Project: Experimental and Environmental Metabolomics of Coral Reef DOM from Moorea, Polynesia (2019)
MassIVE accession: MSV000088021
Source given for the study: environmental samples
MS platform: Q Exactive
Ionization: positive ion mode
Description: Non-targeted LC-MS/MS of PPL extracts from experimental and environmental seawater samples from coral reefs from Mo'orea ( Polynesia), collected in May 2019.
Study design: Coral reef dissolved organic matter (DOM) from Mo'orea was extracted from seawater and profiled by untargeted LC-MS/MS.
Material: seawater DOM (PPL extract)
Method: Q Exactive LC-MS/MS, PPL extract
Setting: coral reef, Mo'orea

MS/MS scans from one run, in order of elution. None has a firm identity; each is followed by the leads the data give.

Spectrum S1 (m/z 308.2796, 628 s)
strong (>30%): 89.060 133.086 151.097 [C6H15O4+ (C10H23N lost)]
medium (5-30%): 85.101 [C6H13+] 107.070 [C4H11O3+] 291.253 [C16H35O4+ (NH3 lost)]
Which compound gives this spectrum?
Tentatively 2-[2-(2-decoxyethoxy)ethoxy]ethanol, CCCCCCCCCCOCCOCCOCCO or a related isomer (C16H34O4, [M+NH4]+).
Possible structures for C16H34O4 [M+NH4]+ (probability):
  2-[2-(2-decoxyethoxy)ethoxy]ethanol, CCCCCCCCCCOCCOCCOCCO (0.56)
  2-[2-[2-(8-methylnonoxy)ethoxy]ethoxy]ethanol, CC(C)CCCCCCCOCCOCCOCCO (0.11)
  something else (0.33)

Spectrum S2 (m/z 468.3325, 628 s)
strong (>30%): 85.065 [C5H9O+] 93.070 [C7H9+] 99.044 [C5H7O2+] 109.065 [C7H9O+] 111.081 [C7H11O+] 121.101 123.080 125.096 133.101 151.112 [C10H15O+] 167.107 183.102 211.133 [C12H19O3+] 401.272
Best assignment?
Ion formula probably C26H46NO6+.

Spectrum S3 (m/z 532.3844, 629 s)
strong (>30%): 85.065 [C5H9O+] 89.060 93.070 [C7H9+] 99.044 [C5H7O2+] 109.065 [C7H9O+] 111.081 [C7H11O+] 121.065 133.086 149.096 165.091 167.107 183.102 277.216 [C18H29O2+] 315.196
Which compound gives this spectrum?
Ion formula probably C28H54NO8+.

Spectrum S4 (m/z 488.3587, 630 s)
strong (>30%): 89.060 121.065 133.086 165.091 233.190 [C16H25O+] 277.216 359.207 [C18H31O7+ (C8H19N lost)] 471.332 [C26H47O7+ (NH3 lost)]
medium (5-30%): 147.080 [C10H11O+] 149.096 153.091 167.107 177.112 209.117 [C12H17O3+]
What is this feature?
[M+NH4]+ of C26H46O7; best candidate, uncertain: CC(C)(C)CC(C)(C)c1ccc(OCCOCCOCCOCCOCCOCCO)cc1.
Possible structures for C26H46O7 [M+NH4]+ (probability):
  CC(C)(C)CC(C)(C)c1ccc(OCCOCCOCCOCCOCCOCCO)cc1 (0.50)
  something else (0.50)

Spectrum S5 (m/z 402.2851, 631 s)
strong (>30%): 153.091 171.102 [C9H15O3+]
medium (5-30%): 85.065 [C5H9O+] 95.086 [C7H11+] 97.065 [C6H9O+] 111.080 [C7H11O+] 127.075 139.075 151.112 [C10H15O+] 157.086 [C8H13O3+] 179.107 [C11H15O2+] 181.122 [C11H17O2+] 267.159 353.233 [C20H33O5+ (CH7NO lost)]
Which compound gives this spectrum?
Likely formula C21H36O6 ([M+NH4]+, ion C21H40NO6+).

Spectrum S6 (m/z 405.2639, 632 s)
strong (>30%): 149.024 [C8H5O3+]
medium (5-30%): 81.070 [C6H9+] 85.065 [C5H9O+] 93.070 [C7H9+] 95.086 [C7H11+] 107.086 [C8H11+] 109.065 [C7H9O+] 109.101 [C8H13+] 123.081 125.096 127.112 [C8H15O+] 133.101 141.091 [C8H13O2+] 167.034 [C8H7O4+]
Annotation?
Likely formula C24H36O5 ([M+H]+, ion C24H37O5+). This scan alone may not settle the call.

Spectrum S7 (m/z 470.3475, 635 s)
strong (>30%): 81.070 [C6H9+] 85.065 [C5H9O+] 95.086 [C7H11+] 107.086 [C8H11+] 109.101 [C8H13+] 111.080 [C7H11O+] 121.101 125.096 133.101 207.138 [C13H19O2+] 209.154 [C13H21O2+] 280.264 [C18H34NO+ (C8H14O5 lost)] 403.285 [C25H39O4+ (CH9NO2 lost)] 421.301
What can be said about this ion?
Ion formula probably C26H48NO6+.

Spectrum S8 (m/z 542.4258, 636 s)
strong (>30%): 89.060 [C4H9O2+] 133.086
medium (5-30%): 85.065 [C5H9O+] 85.101 [C6H13+] 99.044 [C5H7O2+] 109.065 [C7H9O+] 125.096 131.107 [C7H15O2+] 151.112 [C10H15O+] 167.107 169.123 [C10H17O2+] 183.102 229.216 [C14H29O2+] 251.164 [C15H23O3+]
Best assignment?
Likely formula C27H56O9 ([M+NH4]+, ion C27H60NO9+). This scan alone may not settle the call.
Possible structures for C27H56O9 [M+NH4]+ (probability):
  CCCCCCCCCCCOCCOCCOCCOCCOCCOCCOCCOCCO (0.46)
  something else (0.54)
